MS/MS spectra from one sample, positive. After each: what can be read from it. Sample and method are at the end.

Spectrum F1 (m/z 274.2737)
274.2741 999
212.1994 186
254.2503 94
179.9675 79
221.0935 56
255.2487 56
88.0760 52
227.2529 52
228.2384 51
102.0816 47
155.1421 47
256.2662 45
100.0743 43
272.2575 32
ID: Composition C16H36NO2+; not identified further. Retention time: 5.2 min.

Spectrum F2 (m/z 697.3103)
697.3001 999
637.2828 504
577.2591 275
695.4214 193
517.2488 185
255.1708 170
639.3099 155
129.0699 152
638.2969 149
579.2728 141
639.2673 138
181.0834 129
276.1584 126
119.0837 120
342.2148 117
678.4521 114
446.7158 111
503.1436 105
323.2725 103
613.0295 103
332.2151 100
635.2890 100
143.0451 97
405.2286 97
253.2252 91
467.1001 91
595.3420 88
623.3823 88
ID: Precursor loses C6H12O6 to 517.2488. Small ions: 129.0699 C10H9+. No confident formula. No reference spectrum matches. Retention time: 5.2 min.

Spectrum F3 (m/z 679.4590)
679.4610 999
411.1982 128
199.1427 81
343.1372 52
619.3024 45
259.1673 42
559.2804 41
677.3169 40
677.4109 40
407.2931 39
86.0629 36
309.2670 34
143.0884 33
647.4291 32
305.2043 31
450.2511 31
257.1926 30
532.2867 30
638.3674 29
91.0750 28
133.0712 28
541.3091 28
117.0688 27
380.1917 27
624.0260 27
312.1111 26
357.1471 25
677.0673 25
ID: Precursor loses CH4O to 647.4291. Small ions: 117.0688 C9H9+, 91.0750 C4H11O2+. No confident formula. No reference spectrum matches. Retention time: 5.3 min.

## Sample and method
Organism: Homo sapiens
Mass spectrometer: maXis impact HD
Method: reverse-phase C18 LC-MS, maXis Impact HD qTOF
Material: stool (fecal swab)
Extract: 90% ethanol-water
Study: American Gut Phase 1 - Metabolomics
